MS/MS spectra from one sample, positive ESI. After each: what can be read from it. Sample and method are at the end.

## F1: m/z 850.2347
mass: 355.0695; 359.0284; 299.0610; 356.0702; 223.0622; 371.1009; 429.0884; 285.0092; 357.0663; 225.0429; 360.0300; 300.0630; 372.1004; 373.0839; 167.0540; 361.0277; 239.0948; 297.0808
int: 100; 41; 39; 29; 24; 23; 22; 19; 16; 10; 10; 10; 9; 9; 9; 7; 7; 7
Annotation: Likely siloxane background ion. Observed at 14.3 min.

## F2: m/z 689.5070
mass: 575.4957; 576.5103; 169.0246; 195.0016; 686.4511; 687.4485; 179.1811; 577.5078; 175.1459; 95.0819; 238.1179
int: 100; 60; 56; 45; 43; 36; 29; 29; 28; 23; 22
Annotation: Tentative composition C38H74O8P+. A better scan would help confirm this. Observed at 12.1 min.
Candidates for C38H73O8P [M+H]+, with the chance of each: CCCCCCCCC=CCCCCCCCC(=O)OC(COC(=O)CCCCCCCCCCCCCCC)COP(=O)(O)OC: 0.20; CCCCCCCCCC=CCCCCCCCC(=O)OC(COC(=O)CCCCCCCCCCCCCC)COP(=O)(O)OC: 0.03; CCCCCCC=CCCCCCCCC(=O)OC(COC(=O)CCCCCCCCCCCCCCCCC)COP(=O)(O)OC: 0.03; CCCCCCCC=CCCCCCCCC(=O)OC(COC(=O)CCCCCCCCCCCCCCCC)COP(=O)(O)OC: 0.03; CCCCCCCCC=CCCCCCCCCCCCC(=O)OC(COC(=O)CCCCCCCCCCC)COP(=O)(O)OC: 0.03; something else: 0.68
Assigned peaks: 169.0246: C4H10O5P+; 175.1459: C13H19+; 179.1811: C13H23+

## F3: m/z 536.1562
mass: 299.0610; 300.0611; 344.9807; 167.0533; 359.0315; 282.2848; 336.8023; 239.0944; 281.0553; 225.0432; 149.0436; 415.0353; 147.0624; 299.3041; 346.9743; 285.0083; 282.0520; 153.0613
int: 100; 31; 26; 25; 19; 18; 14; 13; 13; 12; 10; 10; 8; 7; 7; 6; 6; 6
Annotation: Likely siloxane background ion. Observed at 14.5 min.

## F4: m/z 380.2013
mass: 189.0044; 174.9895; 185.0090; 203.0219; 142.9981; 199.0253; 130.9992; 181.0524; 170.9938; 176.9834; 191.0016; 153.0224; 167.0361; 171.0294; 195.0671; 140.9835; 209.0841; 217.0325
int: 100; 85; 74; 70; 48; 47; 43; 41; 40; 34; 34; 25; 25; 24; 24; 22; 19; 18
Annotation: Likely metal adduct ion. Observed at 10.2 min.

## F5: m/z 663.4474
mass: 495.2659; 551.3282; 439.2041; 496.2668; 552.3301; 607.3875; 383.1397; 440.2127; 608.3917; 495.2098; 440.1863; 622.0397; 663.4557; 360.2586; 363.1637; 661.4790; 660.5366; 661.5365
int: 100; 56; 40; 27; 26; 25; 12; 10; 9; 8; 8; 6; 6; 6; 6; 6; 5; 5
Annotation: Likely Tris(2,4-di-tert-butylphenyl)phosphate, CC(C)(C)c1ccc(OP(=O)(Oc2ccc(C(C)(C)C)cc2C(C)(C)C)Oc2ccc(C(C)(C)C)cc2C(C)(C)C)c(C(C)(C)C)c1 (C42H63O4P, [M+H]+). Class: Organic phosphoric acids and derivatives. Observed at 13.3 min.
Candidates for C42H63O4P [M+H]+, with the chance of each: Tris(2,4-di-tert-butylphenyl)phosphate, CC(C)(C)c1ccc(OP(=O)(Oc2ccc(C(C)(C)C)cc2C(C)(C)C)Oc2ccc(C(C)(C)C)cc2C(C)(C)C)c(C(C)(C)C)c1: 0.82; something else: 0.18
Assigned peaks: 383.1397: C22H24O4P+; 439.2041: C26H32O4P+; 495.2659: C30H40O4P+ (C12H24 lost); 551.3282: C34H48O4P+ (C8H16 lost); 607.3875: C38H56O4P+ (C4H8 lost); 663.4557: precursor

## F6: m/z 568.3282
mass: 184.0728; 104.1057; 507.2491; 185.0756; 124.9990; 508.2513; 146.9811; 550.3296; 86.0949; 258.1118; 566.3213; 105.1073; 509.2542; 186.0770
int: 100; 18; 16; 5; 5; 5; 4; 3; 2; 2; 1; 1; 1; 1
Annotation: A weak lead: PC 18:1;O2, C26H50NO10P, [M+H]+. Observed at 5.3 min.
Assigned peaks: 104.1057: C5H14NO+; 124.9990: C2H6O4P+; 184.0728: C5H15NO4P+

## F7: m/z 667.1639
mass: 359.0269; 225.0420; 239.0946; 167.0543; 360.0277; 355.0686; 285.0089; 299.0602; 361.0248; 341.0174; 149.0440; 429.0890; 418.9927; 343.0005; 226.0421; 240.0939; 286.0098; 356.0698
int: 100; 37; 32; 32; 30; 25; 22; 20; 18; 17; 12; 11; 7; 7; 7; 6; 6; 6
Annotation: Likely siloxane background ion. Observed at 12.6 min.

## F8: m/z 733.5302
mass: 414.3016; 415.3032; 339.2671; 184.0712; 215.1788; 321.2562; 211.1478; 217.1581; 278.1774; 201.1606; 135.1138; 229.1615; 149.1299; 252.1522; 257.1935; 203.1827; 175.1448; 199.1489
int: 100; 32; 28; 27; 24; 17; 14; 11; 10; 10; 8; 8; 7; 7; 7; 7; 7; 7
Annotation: A weak lead: SM 37:7;O2, C42H73N2O6P, [M+H]+. A better scan would help confirm this. Observed at 12.0 min.
Assigned peaks: 135.1138: C5H15N2O2+; 149.1299: C6H17N2O2+; 175.1448: C8H19N2O2+; 184.0712: C5H15NO4P+; 199.1489: C15H19+; 201.1606: C10H21N2O2+; 215.1788: C16H23+; 217.1581: C15H21O+

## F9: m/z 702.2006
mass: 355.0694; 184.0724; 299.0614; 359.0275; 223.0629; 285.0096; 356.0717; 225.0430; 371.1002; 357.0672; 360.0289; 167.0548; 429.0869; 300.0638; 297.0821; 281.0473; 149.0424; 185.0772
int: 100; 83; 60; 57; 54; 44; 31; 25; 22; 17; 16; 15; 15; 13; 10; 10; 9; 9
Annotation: Likely siloxane background ion. Observed at 12.6 min.

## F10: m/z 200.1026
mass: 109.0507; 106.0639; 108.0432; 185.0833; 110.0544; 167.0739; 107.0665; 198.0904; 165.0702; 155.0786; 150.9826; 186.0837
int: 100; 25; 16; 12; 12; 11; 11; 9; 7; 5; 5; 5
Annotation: Likely formula C8H13N3O3 ([M+H]+, ion C8H14N3O3+). Observed at 3.7 min.
Assigned peaks: 106.0639: C7H8N+ (CH6N2O3 lost); 108.0432: C6H6NO+ (C2H8N2O2 lost)

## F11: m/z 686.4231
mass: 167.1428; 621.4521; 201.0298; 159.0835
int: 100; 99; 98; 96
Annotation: Likely formula C44H57NO4 ([M+Na]+, ion C44H57NNaO4+). Another ion of the same compound would help confirm this. Observed at 16.6 min.
Assigned peaks: 167.1428: C11H19O+

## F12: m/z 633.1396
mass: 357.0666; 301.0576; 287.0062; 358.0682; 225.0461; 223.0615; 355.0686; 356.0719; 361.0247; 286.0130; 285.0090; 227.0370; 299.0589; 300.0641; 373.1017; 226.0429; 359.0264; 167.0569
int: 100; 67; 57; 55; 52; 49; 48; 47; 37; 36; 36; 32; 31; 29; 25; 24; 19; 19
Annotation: Tentative composition C27H30NaO16+. Another ion of the same compound would help confirm this. Observed at 11.4 min.
Assigned peaks: 167.0569: C5H11O6+; 223.0615: C11H11O5+; 227.0370: C6H11O9+; 287.0062: C10H7O10+; 301.0576: C12H13O9+; 359.0264: C13H11O12+

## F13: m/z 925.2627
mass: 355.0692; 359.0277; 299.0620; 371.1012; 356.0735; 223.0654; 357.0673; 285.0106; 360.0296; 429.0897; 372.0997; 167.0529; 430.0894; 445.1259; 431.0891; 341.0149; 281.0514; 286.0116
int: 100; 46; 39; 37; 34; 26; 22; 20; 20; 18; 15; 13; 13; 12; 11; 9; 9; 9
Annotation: Likely siloxane background ion. Observed at 15.1 min.

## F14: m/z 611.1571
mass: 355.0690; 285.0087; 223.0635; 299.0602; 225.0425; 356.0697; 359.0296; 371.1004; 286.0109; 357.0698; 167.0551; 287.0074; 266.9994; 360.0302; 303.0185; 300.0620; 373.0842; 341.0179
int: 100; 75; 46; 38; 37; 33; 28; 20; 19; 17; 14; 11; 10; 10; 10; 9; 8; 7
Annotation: Likely siloxane background ion. Observed at 11.5 min.

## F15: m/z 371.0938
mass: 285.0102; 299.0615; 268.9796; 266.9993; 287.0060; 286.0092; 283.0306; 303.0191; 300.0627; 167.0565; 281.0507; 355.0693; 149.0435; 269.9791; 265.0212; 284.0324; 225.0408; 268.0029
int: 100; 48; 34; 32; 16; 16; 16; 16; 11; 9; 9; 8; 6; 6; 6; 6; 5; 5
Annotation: Likely siloxane background ion. Observed at 10.0 min.

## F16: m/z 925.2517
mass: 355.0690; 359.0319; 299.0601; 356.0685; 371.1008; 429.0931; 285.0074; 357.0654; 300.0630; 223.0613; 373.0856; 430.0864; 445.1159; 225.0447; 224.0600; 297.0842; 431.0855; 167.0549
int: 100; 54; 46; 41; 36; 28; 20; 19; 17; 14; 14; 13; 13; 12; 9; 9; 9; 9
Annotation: Likely siloxane background ion. Observed at 15.1 min.

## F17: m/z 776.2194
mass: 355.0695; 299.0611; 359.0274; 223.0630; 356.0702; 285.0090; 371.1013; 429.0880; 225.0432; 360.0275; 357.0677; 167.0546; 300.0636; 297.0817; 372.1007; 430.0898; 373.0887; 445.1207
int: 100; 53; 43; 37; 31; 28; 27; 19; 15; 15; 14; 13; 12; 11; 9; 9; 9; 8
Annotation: Likely siloxane background ion. Observed at 13.5 min.

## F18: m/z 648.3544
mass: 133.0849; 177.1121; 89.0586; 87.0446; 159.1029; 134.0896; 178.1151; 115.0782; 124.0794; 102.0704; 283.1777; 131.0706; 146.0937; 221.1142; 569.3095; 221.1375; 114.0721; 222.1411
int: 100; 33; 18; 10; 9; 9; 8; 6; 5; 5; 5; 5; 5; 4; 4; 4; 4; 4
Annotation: Tentative composition C31H54NO13+. A better scan would help confirm this. Observed at 2.5 min.
Assigned peaks: 87.0446: C4H7O2+; 89.0586: C4H9O2+; 131.0706: C6H11O3+; 133.0849: C6H13O3+; 159.1029: C8H15O3+; 177.1121: C8H17O4+; 221.1375: C10H21O5+

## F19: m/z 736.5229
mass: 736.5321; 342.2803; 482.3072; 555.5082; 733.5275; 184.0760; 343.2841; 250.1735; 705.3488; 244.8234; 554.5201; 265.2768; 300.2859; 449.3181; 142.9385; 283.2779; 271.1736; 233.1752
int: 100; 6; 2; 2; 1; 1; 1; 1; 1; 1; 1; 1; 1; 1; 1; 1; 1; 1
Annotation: A weak lead: PC O-34:6, C42H74NO7P, [M+H]+. A better scan would help confirm this. Observed at 12.3 min.
Assigned peaks: 184.0760: C12H10NO+; 233.1752: C12H25O4+; 300.2859: C18H38NO2+; 342.2803: C23H36NO+; 449.3181: C27H46O3P+; 736.5321: precursor

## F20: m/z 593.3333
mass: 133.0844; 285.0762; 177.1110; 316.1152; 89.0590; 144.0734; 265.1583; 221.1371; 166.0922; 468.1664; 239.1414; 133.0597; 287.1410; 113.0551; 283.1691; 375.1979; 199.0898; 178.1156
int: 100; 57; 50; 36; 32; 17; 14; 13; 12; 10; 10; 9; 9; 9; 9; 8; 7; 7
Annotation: Likely formula C33H44N4O6 ([M+H]+, ion C33H45N4O6+). Class: Tetrapyrroles and derivatives. A better scan would help confirm this. Observed at 2.4 min.
Candidates for C33H44N4O6 [M+H]+, with the chance of each: CCC1=C(C)C(=O)NC1CC1=NC(=Cc2[nH]c(CC3NC(=O)C(CC)C3C)c(C)c2CCC(=O)O)C(CCC(=O)O)=C1C (in silico): 0.10; CCC=C(C)C(Cc1[nH]c(C=C2N=C(CC3NC(=O)C(C)=C3CC)C(C)=C2CCC(=O)O)c(CCC(=O)O)c1C)NC=O: 0.03; something else: 0.87
Assigned peaks: 133.0597: C4H9N2O3+; 265.1583: C19H21O+; 283.1691: C19H23O2+; 375.1979: C25H27O3+

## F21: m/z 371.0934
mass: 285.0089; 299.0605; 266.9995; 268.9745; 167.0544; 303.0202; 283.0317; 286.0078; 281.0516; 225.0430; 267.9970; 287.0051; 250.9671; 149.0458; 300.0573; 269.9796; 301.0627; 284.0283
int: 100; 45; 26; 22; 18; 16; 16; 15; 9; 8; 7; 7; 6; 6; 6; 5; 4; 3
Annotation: Likely siloxane background ion. Observed at 11.4 min.

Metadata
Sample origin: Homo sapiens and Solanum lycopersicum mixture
Mass spectrometer: maXis
Study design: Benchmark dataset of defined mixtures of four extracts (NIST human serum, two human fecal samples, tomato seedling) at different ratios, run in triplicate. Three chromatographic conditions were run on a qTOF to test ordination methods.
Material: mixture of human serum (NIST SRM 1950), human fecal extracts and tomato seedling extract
Extract: 70/30 methanol/water, SPE Oasis HLB
Serum percent: 75
Dataset: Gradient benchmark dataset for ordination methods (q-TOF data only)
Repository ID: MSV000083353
